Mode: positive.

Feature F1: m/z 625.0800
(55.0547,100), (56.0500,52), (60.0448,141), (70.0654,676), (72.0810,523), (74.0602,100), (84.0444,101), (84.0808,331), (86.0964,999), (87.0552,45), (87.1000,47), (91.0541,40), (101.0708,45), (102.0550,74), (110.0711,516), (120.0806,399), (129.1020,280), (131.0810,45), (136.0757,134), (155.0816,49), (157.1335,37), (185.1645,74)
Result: Low-mass fragments fit 136.0757 C8H10NO+, 129.1020 C6H13N2O+, 120.0806 C8H10N+, 110.0711 C5H8N3+, 102.0550 C4H8NO2+, 86.0964 C5H12N+, 84.0808 C5H10N+, 84.0444 C4H6NO+, 74.0602 C3H8NO+, 72.0810 C4H10N+, 70.0654 C4H8N+, 60.0448 C2H6NO+, 56.0500 C3H6N+, 55.0547 C4H7+. Possible markers: 120.0806 (phenylalanine immonium), 110.0711 (histidine immonium), 86.0964 (leucine or isoleucine immonium). No confident formula. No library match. RT = 268 s

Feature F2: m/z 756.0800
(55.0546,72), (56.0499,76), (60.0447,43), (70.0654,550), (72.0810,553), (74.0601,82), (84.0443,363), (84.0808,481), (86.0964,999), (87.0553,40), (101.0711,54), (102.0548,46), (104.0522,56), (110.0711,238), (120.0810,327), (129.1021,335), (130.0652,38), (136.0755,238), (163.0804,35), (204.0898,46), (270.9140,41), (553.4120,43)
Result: Low-mass fragments fit 136.0755 C8H10NO+, 129.1021 C6H13N2O+, 120.0810 C8H10N+, 110.0711 C5H8N3+, 101.0711 C4H9N2O+, 86.0964 C5H12N+, 84.0808 C5H10N+, 84.0443 C4H6NO+, 74.0601 C3H8NO+, 72.0810 C4H10N+, 70.0654 C4H8N+, 56.0499 C3H6N+, 55.0546 C4H7+. Possible markers: 136.0755 (tyrosine immonium), 120.0810 (phenylalanine immonium), 110.0711 (histidine immonium). No confident formula. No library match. RT = 281 s

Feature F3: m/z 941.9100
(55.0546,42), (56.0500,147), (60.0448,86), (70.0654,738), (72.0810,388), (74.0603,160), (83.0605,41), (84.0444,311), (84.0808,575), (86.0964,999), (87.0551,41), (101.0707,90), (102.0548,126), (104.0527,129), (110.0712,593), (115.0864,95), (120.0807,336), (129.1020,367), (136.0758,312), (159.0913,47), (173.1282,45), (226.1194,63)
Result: Low-mass fragments fit 136.0758 C8H10NO+, 129.1020 C6H13N2O+, 120.0807 C8H10N+, 115.0864 C5H11N2O+, 110.0712 C5H8N3+, 102.0548 C4H8NO2+, 101.0707 C4H9N2O+, 86.0964 C5H12N+, 84.0808 C5H10N+, 84.0444 C4H6NO+, 74.0603 C3H8NO+, 72.0810 C4H10N+, 70.0654 C4H8N+, 60.0448 C2H6NO+, 56.0500 C3H6N+. Possible markers: 136.0758 (tyrosine immonium), 120.0807 (phenylalanine immonium), 110.0712 (histidine immonium). No confident formula. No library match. RT = 281 s

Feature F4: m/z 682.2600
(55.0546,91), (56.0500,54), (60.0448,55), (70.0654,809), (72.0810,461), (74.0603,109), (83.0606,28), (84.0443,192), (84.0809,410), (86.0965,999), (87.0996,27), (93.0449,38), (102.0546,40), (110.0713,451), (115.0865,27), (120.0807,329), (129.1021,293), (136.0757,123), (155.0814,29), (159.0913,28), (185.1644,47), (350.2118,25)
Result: Low-mass fragments fit 136.0757 C8H10NO+, 129.1021 C6H13N2O+, 120.0807 C8H10N+, 110.0713 C5H8N3+, 86.0965 C5H12N+, 84.0809 C5H10N+, 84.0443 C4H6NO+, 74.0603 C3H8NO+, 72.0810 C4H10N+, 70.0654 C4H8N+, 60.0448 C2H6NO+, 56.0500 C3H6N+, 55.0546 C4H7+. Possible markers: 120.0807 (phenylalanine immonium), 110.0713 (histidine immonium), 86.0965 (leucine or isoleucine immonium). Candidate ion formulas, none certain: C34H40N3O12+ (100% of fragment height). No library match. RT = 278 s

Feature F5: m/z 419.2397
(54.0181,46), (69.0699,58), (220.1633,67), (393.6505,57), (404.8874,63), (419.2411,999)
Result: The ion is C22H36NaO6+. This ion alone may not settle the call. RT = 301 s

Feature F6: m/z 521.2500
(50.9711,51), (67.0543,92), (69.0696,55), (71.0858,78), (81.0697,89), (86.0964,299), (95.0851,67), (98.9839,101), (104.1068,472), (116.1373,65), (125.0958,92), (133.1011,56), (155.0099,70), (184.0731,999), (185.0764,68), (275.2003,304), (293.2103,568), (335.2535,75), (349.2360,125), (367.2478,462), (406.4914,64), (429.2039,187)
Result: Low-mass fragments fit 133.1011 C10H13+, 125.0958 C8H13O+, 104.1068 C5H14NO+, 95.0851 C7H11+, 86.0964 C5H12N+, 81.0697 C6H9+, 71.0858 C5H11+, 69.0696 C5H9+, 67.0543 C5H7+. Possible markers: 104.1068 (choline). No confident formula. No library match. RT = 289 s

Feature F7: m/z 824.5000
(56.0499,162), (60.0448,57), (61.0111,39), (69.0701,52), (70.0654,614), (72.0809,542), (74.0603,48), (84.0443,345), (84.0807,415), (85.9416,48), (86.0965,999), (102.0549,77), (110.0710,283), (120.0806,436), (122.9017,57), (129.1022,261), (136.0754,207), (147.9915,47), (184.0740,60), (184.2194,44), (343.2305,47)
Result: Low-mass fragments fit 136.0754 C8H10NO+, 129.1022 C6H13N2O+, 120.0806 C8H10N+, 110.0710 C5H8N3+, 102.0549 C4H8NO2+, 86.0965 C5H12N+, 84.0807 C5H10N+, 84.0443 C4H6NO+, 72.0809 C4H10N+, 70.0654 C4H8N+, 69.0701 C5H9+, 60.0448 C2H6NO+, 56.0499 C3H6N+. Possible markers: 136.0754 (tyrosine immonium), 120.0806 (phenylalanine immonium), 110.0710 (histidine immonium). No confident formula. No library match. RT = 312 s

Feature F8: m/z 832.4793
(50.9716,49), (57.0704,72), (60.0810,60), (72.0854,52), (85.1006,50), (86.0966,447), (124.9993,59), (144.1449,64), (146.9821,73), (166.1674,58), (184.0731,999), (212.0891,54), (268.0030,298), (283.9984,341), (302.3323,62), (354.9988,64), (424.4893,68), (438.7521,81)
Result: Low-mass fragments fit 86.0966 C5H12N+, 85.1006 C6H13+, 60.0810 C3H10N+, 57.0704 C4H9+. No confident formula. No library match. RT = 528 s

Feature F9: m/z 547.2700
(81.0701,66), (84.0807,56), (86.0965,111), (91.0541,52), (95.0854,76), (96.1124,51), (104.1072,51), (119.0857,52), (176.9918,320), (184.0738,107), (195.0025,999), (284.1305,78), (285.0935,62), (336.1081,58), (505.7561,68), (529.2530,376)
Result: Low-mass fragments fit 119.0857 C9H11+, 104.1072 C5H14NO+, 95.0854 C7H11+, 91.0541 C7H7+, 86.0965 C5H12N+, 84.0807 C5H10N+, 81.0701 C6H9+. No confident formula. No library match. RT = 303 s

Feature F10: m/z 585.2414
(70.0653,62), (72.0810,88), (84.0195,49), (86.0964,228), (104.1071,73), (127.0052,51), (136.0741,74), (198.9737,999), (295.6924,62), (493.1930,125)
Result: Low-mass fragments fit 104.1071 C5H14NO+, 86.0964 C5H12N+, 72.0810 C4H10N+, 70.0653 C4H8N+. Possible markers: 86.0964 (leucine or isoleucine immonium). No confident formula. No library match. RT = 273 s

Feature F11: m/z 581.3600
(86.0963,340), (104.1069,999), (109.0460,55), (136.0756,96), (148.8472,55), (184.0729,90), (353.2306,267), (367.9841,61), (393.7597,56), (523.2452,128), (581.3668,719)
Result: Low-mass fragments fit 136.0756 C8H10NO+, 104.1069 C5H14NO+, 86.0963 C5H12N+. Possible markers: 104.1069 (choline). No confident formula. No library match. RT = 329 s

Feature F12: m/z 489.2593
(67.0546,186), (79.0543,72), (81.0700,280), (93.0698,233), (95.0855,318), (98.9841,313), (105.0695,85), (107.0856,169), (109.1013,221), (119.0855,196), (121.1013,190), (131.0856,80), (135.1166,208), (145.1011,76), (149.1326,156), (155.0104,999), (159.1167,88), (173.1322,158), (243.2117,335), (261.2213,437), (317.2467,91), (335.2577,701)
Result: Best ion formula, uncertain: C24H42O8P+. Likely class: Glycerophospholipids. (p = 0.79). RT = 304 s.
Peak formulas, by exact mass: 67.0546 = C5H7+; 79.0543 = C6H7+; 81.0700 = C6H9+; 93.0698 = C7H9+; 95.0855 = C7H11+; 98.9841 = H4O4P+; 105.0695 = C8H9+; 107.0856 = C8H11+; 109.1013 = C8H13+; 119.0855 = C9H11+; 121.1013 = C9H13+; 131.0856 = C10H11+; 135.1166 = C10H15+; 145.1011 = C11H13+; 149.1326 = C11H17+; 155.0104 = C3H8O5P+; 159.1167 = C12H15+; 173.1322 = C13H17+; 261.2213 = C18H29O+; 317.2467 = C21H33O2+; 335.2577 = C21H35O3+

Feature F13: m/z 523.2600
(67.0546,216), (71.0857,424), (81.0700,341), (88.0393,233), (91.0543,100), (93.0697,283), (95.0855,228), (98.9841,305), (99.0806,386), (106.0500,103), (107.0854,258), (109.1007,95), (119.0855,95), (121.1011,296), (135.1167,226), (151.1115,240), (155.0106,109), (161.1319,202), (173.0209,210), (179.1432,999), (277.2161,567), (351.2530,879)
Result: Low-mass fragments fit 161.1319 C12H17+, 151.1115 C10H15O+, 135.1167 C10H15+, 121.1011 C9H13+, 119.0855 C9H11+, 109.1007 C8H13+, 107.0854 C8H11+, 106.0500 C3H8NO3+, 99.0806 C6H11O+, 95.0855 C7H11+, 93.0697 C7H9+, 91.0543 C7H7+, 88.0393 C3H6NO2+, 81.0700 C6H9+, 71.0857 C5H11+, 67.0546 C5H7+. No confident formula. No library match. RT = 309 s

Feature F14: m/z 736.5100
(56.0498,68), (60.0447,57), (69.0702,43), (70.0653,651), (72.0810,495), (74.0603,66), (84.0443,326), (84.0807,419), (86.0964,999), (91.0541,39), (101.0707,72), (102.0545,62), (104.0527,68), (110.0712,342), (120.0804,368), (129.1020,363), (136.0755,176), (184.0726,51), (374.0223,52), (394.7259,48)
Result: Low-mass fragments fit 136.0755 C8H10NO+, 129.1020 C6H13N2O+, 120.0804 C8H10N+, 110.0712 C5H8N3+, 102.0545 C4H8NO2+, 101.0707 C4H9N2O+, 86.0964 C5H12N+, 84.0807 C5H10N+, 84.0443 C4H6NO+, 74.0603 C3H8NO+, 72.0810 C4H10N+, 70.0653 C4H8N+, 60.0447 C2H6NO+, 56.0498 C3H6N+. Possible markers: 136.0755 (tyrosine immonium), 120.0804 (phenylalanine immonium), 110.0712 (histidine immonium). Candidate ion formulas, none certain: C40H70N3O9+ (94% of fragment height). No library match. RT = 270 s

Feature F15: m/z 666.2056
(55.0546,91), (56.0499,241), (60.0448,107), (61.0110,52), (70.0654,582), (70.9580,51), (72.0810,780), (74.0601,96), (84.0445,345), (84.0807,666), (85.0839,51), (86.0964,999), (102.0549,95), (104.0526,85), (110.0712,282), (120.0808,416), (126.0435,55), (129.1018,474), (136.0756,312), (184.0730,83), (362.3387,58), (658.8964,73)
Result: Low-mass fragments fit 136.0756 C8H10NO+, 120.0808 C8H10N+, 110.0712 C5H8N3+, 102.0549 C4H8NO2+, 86.0964 C5H12N+, 84.0807 C5H10N+, 84.0445 C4H6NO+, 74.0601 C3H8NO+, 72.0810 C4H10N+, 70.0654 C4H8N+, 60.0448 C2H6NO+, 56.0499 C3H6N+, 55.0546 C4H7+. Possible markers: 136.0756 (tyrosine immonium), 120.0808 (phenylalanine immonium), 110.0712 (histidine immonium). No confident formula. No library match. RT = 274 s

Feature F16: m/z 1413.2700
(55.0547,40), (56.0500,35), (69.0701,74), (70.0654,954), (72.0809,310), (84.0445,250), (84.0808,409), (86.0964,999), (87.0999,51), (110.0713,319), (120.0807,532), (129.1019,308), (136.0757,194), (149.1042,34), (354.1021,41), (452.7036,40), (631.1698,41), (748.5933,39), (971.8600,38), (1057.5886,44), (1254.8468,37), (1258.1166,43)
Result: Low-mass fragments fit 136.0757 C8H10NO+, 129.1019 C6H13N2O+, 120.0807 C8H10N+, 110.0713 C5H8N3+, 86.0964 C5H12N+, 84.0808 C5H10N+, 84.0445 C4H6NO+, 72.0809 C4H10N+, 70.0654 C4H8N+, 69.0701 C5H9+. Possible markers: 136.0757 (tyrosine immonium), 120.0807 (phenylalanine immonium), 110.0713 (histidine immonium). No confident formula. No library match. RT = 285 s

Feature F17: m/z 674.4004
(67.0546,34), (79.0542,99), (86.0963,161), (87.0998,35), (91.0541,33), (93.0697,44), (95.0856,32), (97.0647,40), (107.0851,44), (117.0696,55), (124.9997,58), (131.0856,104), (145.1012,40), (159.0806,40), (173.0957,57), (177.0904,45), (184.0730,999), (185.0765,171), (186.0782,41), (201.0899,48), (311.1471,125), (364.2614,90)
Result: Best ion formula, uncertain: C32H62NNaO10P+. Likely class: Glycerophospholipids. This ion alone may not settle the call. (p = 0.87). RT = 428 s.
Peak formulas, by exact mass: 79.0542 = C6H7+; 86.0963 = C5H12N+; 93.0697 = C7H9+; 107.0851 = C8H11+; 117.0696 = C9H9+; 131.0856 = C10H11+; 159.0806 = C11H11O+; 173.0957 = C12H13O+; 177.0904 = C11H13O2+; 201.0899 = C13H13O2+; 311.1471 = C14H24NaO6+

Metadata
Sample origin: Mus musculus
Instrument: Q Exactive
Preparation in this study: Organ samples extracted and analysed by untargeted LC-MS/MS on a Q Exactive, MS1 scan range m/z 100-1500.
This injection: material: blood; sex: female
Study: ABX 3D Mouse Plates 22-28
